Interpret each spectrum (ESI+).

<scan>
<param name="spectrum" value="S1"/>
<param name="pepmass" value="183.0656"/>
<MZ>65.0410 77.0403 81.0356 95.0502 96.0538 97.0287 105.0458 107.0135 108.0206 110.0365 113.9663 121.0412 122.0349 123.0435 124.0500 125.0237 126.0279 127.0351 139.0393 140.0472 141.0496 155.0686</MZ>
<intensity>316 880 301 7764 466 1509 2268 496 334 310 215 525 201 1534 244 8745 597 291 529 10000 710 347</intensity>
<assignment>"" "" "" "C6H7O+ (loss of C3H4O3)" "" "C5H5O2+ (loss of C4H6O2)" "" "" "" "" "" "" "" "C7H7O2+ (loss of C2H4O2)" "" "C6H5O3+ (loss of C3H6O)" "" "" "C7H7O3+ (loss of C2H4O)" "C7H8O3+•" "" ""</assignment>
</scan>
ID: Tentatively Syringaldehyde, COc1cc(C=O)cc(OC)c1O or a related isomer (C9H10O4, [M+H]+). Likely class: Phenols. Observed at 3.3 min.
Possible structures for C9H10O4 [M+H]+ (probability): Syringaldehyde, COc1cc(C=O)cc(OC)c1O (0.38) | not listed (0.62)

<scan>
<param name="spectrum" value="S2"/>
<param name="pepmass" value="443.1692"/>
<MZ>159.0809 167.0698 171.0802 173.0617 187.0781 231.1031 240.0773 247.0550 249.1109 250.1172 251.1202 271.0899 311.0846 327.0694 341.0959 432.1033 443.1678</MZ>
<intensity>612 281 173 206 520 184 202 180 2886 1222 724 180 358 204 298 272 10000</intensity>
<assignment>"C11H11O+" "C9H11O3+" "C12H11O+" "" "" "C14H15O3+" "" "" "C12H18NaO4+ (loss of C10H10O4)" "" "" "" "" "" "" "" "C22H28NaO8+ precursor"</assignment>
</scan>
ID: Ion formula probably C22H28NaO8+. Observed at 3.8 min.

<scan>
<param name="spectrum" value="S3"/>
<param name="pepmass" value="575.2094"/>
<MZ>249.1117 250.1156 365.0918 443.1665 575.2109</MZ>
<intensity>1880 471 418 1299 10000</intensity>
<assignment>"" "" "" "C22H28NaO8+ (loss of C5H8O4)" "C27H36NaO12+ precursor"</assignment>
</scan>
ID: Likely Lyoniside, COc1cc(C2c3c(cc(OC)c(O)c3OC)CC(CO)C2COC2OCC(O)C(O)C2O)cc(OC)c1O or a close isomer (C27H36O12, [M+Na]+). Observed at 3.8 min.
Possible structures for C27H36O12 [M+Na]+ (probability): Lyoniside, COc1cc(C2c3c(cc(OC)c(O)c3OC)CC(CO)C2COC2OCC(O)C(O)C2O)cc(OC)c1O (0.28) | COc1cc(C2c3c(cc(OC)c(OC4OCC(O)C(O)C4O)c3OC)CC(CO)C2CO)cc(OC)c1O (0.04) | COc1cc(C2c3c(cc(OC)c(O)c3OC)CC(CO)C2COC2OC(CO)C(O)C2O)cc(OC)c1O (0.03) | not listed (0.65)

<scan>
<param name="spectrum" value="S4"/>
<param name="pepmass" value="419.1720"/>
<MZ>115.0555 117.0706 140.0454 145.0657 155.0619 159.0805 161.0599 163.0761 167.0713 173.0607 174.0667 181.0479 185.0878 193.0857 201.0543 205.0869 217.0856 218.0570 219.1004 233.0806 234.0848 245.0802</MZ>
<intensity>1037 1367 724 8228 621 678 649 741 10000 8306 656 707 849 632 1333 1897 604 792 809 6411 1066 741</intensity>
<assignment>"" "C9H9+" "" "C10H9O+" "" "C11H11O+" "C10H9O2+" "C10H11O2+" "C9H11O3+" "C11H9O2+" "" "" "" "C11H13O3+" "C12H9O3+" "C12H13O3+" "C13H13O3+" "" "" "C13H13O4+ (loss of C9H14O4)" "" "C14H13O4+ (loss of C8H14O4)"</assignment>
</scan>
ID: Tentatively syringaresinol, COc1cc(C2OCC3C(c4cc(OC)c(O)c(OC)c4)OCC23)cc(OC)c1O (C22H26O8, [M+H]+). Likely class: Furanoid lignans. Observed at 4.0 min.
Possible structures for C22H26O8 [M+H]+ (probability): syringaresinol, COc1cc(C2OCC3C(c4cc(OC)c(O)c(OC)c4)OCC23)cc(OC)c1O (0.58) | not listed (0.42)

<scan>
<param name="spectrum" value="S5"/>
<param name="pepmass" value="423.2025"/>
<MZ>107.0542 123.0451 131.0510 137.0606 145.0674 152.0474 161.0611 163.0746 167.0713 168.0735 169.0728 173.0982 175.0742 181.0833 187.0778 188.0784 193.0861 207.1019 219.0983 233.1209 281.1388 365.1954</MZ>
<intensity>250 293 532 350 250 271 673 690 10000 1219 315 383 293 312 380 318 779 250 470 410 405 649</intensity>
<assignment>"" "" "" "" "" "" "" "" "C9H11O3+" "" "" "" "" "" "" "" "C11H13O3+" "" "" "" "C16H17N4O+ (loss of C7H10O3)" ""</assignment>
</scan>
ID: Tentatively Sevadicin, CC(NC(=O)C(N)Cc1ccccc1)C(=O)NC(Cc1c[nH]c2ccccc12)C(=O)O or a related isomer (C23H26N4O4, [M+H]+). This scan alone may not settle the call. Observed at 4.1 min.
Possible structures for C23H26N4O4 [M+H]+ (probability): Sevadicin, CC(NC(=O)C(N)Cc1ccccc1)C(=O)NC(Cc1c[nH]c2ccccc12)C(=O)O (0.58) | not listed (0.42)

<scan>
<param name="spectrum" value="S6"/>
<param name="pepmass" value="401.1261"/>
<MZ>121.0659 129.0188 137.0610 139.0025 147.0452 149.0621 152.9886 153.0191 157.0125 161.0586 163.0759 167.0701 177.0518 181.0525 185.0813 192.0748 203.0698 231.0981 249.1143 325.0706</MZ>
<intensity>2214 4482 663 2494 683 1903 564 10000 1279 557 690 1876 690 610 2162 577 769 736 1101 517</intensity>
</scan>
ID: By mass alone: 137.0610 C8H9O2+, 121.0659 C8H9O+. No confident formula. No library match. Observed at 4.4 min.

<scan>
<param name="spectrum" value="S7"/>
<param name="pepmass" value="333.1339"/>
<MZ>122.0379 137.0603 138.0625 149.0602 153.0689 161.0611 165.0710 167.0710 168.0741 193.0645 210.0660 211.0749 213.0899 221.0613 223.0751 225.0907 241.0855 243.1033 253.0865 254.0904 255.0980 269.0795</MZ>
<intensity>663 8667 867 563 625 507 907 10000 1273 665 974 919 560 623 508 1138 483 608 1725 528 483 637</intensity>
<assignment>"" "C8H9O2+ (loss of C10H12O4)" "" "C9H9O2+ (loss of C9H12O4)" "" "" "C13H9+ (loss of C5H12O6)" "C9H11O3+ (loss of C9H10O3)" "" "" "" "C14H11O2+ (loss of C4H10O4)" "" "C15H9O2+ (loss of C3H12O4)" "C15H11O2+ (loss of C3H10O4)" "C15H13O2+ (loss of C3H8O4)" "C15H13O3+ (loss of C3H8O3)" "C15H15O3+ (loss of C3H6O3)" "C16H13O3+ (loss of C2H8O3)" "" "" ""</assignment>
</scan>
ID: Ion formula probably C18H21O6+. This ion alone may not settle the call. Observed at 4.4 min.

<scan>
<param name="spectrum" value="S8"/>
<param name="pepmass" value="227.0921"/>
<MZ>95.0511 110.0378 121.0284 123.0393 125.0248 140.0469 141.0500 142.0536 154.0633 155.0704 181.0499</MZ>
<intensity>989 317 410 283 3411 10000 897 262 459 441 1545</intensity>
<assignment>"" "" "C7H5O2+ (loss of C4H10O3)" "" "" "C7H8O3+•" "" "" "" "C8H11O3+ (loss of C3H4O2)" "C9H9O4+ (loss of C2H6O)"</assignment>
</scan>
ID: Tentatively ethyl 4-hydroxy-3,5-dimethoxybenzoate, CCOC(=O)c1cc(OC)c(O)c(OC)c1 (C11H14O5, [M+H]+). Likely class: Benzene and substituted derivatives. Observed at 4.7 min.
Possible structures for C11H14O5 [M+H]+ (probability): ethyl 4-hydroxy-3,5-dimethoxybenzoate, CCOC(=O)c1cc(OC)c(O)c(OC)c1 (0.68) | COc1cc(C(=O)CCO)cc(OC)c1O (0.08) | not listed (0.24)

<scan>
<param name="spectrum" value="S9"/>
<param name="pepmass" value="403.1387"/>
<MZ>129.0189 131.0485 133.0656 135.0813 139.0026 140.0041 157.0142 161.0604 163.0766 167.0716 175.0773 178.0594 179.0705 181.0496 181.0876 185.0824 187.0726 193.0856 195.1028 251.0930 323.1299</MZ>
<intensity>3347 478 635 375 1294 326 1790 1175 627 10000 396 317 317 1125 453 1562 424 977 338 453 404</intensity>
<assignment>"C5H5O4+" "C9H7O+" "C9H9O+" "" "" "" "C6H5O5+" "C10H9O2+" "C10H11O2+" "C9H11O3+" "" "" "" "C9H9O4+" "" "" "" "C11H13O3+" "" "C13H15O5+ (loss of C8H8O3)" "C20H19O4+ (loss of CH4O4)"</assignment>
</scan>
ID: Ion formula probably C21H23O8+. Observed at 5.0 min.

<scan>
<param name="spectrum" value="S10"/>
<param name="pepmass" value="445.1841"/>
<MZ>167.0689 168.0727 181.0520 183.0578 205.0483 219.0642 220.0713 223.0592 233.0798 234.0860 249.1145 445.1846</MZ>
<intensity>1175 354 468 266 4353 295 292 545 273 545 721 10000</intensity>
<assignment>"C7H12NaO3+" "" "" "" "C9H10NaO4+" "C10H12NaO4+" "" "" "C11H14NaO4+" "C11H15NaO4+•" "" "C22H30NaO8+ precursor"</assignment>
</scan>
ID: C22H30NaO8+; most likely C22H30O8 as [M+Na]+. No structure assigned. Observed at 5.0 min.

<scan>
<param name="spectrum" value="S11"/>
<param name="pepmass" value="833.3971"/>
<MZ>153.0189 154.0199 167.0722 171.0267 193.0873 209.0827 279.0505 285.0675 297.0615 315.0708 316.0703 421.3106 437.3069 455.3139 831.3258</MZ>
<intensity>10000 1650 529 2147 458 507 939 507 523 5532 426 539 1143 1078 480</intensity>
<assignment>"C7H5O4+" "" "" "" "C11H13O3+" "" "C13H11O7+" "" "C13H13O8+" "C13H15O9+" "" "C29H41O2+" "C29H41O3+" "C29H43O4+" ""</assignment>
</scan>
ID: Ion formula probably C43H61O16+. Observed at 5.3 min.

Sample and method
Source given for the study: food metagenome
Acquired on: maXis
Material: food and beverage
Extract: ethanol
Method: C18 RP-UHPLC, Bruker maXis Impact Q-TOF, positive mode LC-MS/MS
Project: Global Foodomics dataset 3500
Repository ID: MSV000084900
